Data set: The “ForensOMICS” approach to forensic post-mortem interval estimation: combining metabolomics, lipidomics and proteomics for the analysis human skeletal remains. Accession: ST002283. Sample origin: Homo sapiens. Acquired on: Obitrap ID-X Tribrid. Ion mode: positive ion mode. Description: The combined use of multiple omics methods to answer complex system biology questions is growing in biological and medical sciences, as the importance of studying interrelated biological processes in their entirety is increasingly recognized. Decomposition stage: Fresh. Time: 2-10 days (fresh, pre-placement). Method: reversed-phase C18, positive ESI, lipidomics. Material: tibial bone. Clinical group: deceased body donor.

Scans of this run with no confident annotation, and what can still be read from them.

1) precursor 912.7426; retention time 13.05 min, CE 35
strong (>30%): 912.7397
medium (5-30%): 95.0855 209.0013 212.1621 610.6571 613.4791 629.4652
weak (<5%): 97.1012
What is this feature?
Ion formula C55H103KNO6+; adduct and structure open. Another ion of the same compound would help confirm this.

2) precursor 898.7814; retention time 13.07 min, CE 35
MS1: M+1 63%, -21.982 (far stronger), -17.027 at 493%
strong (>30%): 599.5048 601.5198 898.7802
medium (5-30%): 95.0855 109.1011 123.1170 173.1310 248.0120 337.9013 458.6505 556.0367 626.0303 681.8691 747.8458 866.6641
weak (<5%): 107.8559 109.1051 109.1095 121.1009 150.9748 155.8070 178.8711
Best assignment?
Ion formula probably C55H105NNaO6+. Another ion of the same compound would help confirm this.

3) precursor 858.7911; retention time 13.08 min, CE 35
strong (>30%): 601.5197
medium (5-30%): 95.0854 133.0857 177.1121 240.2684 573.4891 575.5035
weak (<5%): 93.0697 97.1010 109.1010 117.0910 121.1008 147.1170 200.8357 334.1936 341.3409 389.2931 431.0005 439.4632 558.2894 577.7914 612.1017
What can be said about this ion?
Ion formula probably C55H104NO5+. The spectrum may be mixed.
Assigned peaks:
95.0854 C7H11+
240.2684 C16H34N+
573.4891 C37H65O4+
575.5035 C37H67O4+
601.5197 C39H69O4+

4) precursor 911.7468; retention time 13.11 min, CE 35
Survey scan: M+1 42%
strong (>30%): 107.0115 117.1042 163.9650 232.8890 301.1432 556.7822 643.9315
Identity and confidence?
Ion formula C56H104KO6+; adduct and structure open. Another ion of the same compound would help confirm this. Much of the strong signal is not assigned to this ion.

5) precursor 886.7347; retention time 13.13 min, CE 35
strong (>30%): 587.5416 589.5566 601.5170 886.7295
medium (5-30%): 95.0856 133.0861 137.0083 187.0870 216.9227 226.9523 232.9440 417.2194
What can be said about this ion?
Low-mass fragments fit 95.0856 C7H11+.

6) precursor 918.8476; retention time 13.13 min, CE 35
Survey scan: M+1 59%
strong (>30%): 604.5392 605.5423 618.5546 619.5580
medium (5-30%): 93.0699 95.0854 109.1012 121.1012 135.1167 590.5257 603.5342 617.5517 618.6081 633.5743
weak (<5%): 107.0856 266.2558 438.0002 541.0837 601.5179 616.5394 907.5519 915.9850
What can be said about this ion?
Ion formula C58H112NO6+; adduct and structure open.

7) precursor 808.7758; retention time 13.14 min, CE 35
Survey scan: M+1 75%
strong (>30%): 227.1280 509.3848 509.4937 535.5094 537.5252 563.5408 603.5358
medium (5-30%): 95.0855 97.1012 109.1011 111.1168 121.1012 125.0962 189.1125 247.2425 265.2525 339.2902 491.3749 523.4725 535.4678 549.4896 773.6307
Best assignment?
Ion formula probably C51H102NO5+.
Assigned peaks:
95.0855 C7H11+
97.1012 C7H13+
109.1011 C8H13+
111.1168 C8H15+
125.0962 C8H13O+
189.1125 C9H17O4+
227.1280 C12H19O4+
247.2425 C18H31+
265.2525 C18H33O+
339.2902 C21H39O3+
509.4937 C33H65O3+
523.4725 C33H63O4+
535.5094 C35H67O3+
537.5252 C35H69O3+
563.5408 C37H71O3+

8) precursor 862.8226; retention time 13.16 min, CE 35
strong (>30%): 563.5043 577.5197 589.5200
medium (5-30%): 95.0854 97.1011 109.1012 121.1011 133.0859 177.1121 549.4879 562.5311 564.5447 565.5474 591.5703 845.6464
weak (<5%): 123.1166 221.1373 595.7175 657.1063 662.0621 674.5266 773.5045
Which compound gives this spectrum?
Ion formula probably C55H108NO5+. This scan alone may not settle the call. The spectrum may be mixed.
Assigned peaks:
95.0854 C7H11+
97.1011 C7H13+
109.1012 C8H13+
123.1166 C9H15+
549.4879 C35H65O4+
563.5043 C36H67O4+
577.5197 C37H69O4+
591.5703 C39H75O3+

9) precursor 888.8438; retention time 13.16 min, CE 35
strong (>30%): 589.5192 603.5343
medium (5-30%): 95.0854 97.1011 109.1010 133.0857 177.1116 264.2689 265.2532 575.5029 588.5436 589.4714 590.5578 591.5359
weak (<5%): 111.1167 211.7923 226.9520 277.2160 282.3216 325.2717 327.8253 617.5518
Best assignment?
Ion formula probably C57H110NO5+. This scan alone may not settle the call. The spectrum may be mixed.
Assigned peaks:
95.0854 C7H11+
97.1011 C7H13+
109.1010 C8H13+
264.2689 C18H34N+
265.2532 C18H33O+
277.2160 C18H29O2+
575.5029 C37H67O4+
589.5192 C38H69O4+
591.5359 C38H71O4+
603.5343 C39H71O4+
617.5518 C40H73O4+

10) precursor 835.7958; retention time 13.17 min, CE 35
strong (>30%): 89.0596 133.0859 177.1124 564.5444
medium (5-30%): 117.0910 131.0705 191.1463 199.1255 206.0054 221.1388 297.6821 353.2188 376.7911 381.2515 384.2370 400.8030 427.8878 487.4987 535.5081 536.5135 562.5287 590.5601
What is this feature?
Ion formula probably C53H104NO5+. The spectrum may be mixed.

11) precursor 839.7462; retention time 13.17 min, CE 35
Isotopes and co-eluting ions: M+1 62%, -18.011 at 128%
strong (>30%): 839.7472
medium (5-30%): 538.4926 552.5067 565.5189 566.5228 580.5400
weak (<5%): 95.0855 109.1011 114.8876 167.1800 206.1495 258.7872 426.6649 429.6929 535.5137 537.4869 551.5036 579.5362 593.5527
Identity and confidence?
Ion formula probably C53H100NaO5+. Another ion of the same compound would help confirm this.

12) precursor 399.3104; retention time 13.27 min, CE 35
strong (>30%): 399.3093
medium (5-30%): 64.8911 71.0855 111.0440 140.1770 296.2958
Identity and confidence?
Ion formula probably C21H44NaO5+. Another ion of the same compound would help confirm this.

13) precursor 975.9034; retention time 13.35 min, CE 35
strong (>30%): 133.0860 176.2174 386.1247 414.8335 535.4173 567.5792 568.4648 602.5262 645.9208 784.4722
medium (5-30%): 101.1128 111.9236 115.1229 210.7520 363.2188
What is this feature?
Ion formula probably C61H119N2O6+. Another ion of the same compound would help confirm this. The spectrum may be mixed.

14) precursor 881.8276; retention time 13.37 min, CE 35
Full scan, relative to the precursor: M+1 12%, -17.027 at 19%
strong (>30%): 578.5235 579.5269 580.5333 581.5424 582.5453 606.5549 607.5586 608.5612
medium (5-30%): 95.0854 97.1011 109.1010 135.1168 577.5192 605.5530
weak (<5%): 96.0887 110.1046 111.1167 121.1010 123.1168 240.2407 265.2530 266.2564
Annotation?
Ion formula C54H109N2O6+; adduct and structure open. Another ion of the same compound would help confirm this.

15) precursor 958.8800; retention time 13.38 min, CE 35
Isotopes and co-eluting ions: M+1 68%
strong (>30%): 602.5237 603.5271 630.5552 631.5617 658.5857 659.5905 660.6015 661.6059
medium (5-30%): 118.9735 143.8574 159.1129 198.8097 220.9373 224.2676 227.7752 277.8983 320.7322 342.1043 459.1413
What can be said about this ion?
Ion formula C61H116NO6+; adduct and structure open.

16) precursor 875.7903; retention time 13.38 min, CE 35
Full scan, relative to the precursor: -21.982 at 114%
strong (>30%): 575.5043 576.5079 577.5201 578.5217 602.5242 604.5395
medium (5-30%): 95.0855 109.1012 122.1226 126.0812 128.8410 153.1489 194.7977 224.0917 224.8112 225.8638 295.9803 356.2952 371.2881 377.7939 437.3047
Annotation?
Ion formula C55H104NO6+; adduct and structure open. What was isolated is the M+1 isotope of that ion.

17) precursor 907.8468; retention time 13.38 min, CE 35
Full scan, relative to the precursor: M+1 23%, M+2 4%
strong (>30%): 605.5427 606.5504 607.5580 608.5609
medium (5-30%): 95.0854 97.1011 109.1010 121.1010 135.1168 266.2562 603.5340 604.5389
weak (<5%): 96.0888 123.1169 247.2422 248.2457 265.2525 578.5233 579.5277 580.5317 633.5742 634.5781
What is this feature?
Ion formula C56H111N2O6+; adduct and structure open. Another ion of the same compound would help confirm this.

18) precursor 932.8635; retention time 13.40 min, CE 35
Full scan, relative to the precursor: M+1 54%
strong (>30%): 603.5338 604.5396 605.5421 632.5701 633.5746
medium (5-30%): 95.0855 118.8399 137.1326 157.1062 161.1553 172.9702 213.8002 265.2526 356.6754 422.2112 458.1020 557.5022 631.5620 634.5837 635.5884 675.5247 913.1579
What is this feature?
Ion formula C59H114NO6+; adduct and structure open.

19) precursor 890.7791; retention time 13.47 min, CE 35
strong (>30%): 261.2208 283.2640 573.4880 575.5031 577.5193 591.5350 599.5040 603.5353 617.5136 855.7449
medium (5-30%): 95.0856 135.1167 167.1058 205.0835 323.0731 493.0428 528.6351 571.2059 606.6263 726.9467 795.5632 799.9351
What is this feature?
Likely formula C55H100O7 ([M+NH4]+, ion C55H104NO7+). This scan alone may not settle the call.
Assigned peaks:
95.0856 C7H11+
167.1058 C10H15O2+
261.2208 C18H29O+
283.2640 C18H35O2+
573.4880 C37H65O4+
575.5031 C37H67O4+
577.5193 C37H69O4+
591.5350 C38H71O4+
603.5353 C39H71O4+
617.5136 C39H69O5+
855.7449 C55H99O6+ (loss of H2O + NH3)

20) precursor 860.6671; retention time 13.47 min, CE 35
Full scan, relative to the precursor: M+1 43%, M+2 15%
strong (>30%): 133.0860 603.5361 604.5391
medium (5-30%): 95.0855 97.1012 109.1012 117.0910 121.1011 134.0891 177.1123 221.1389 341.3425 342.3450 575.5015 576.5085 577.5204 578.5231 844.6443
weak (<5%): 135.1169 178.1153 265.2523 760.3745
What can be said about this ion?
Ion formula probably C44H94NO14+. This scan alone may not settle the call.

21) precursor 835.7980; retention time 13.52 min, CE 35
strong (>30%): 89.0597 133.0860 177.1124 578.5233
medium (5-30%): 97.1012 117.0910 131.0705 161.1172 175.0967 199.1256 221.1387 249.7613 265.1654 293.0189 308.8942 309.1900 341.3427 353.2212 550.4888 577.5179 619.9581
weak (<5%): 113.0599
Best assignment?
Ion formula probably C53H104NO5+. The spectrum may be mixed.

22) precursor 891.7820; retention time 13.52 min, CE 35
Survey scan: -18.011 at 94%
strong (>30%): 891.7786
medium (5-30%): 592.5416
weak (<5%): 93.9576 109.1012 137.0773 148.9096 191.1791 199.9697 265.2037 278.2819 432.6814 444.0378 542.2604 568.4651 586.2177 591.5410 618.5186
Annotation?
Ion formula probably C55H104NO7+. What was isolated is the M+1 isotope of that ion.
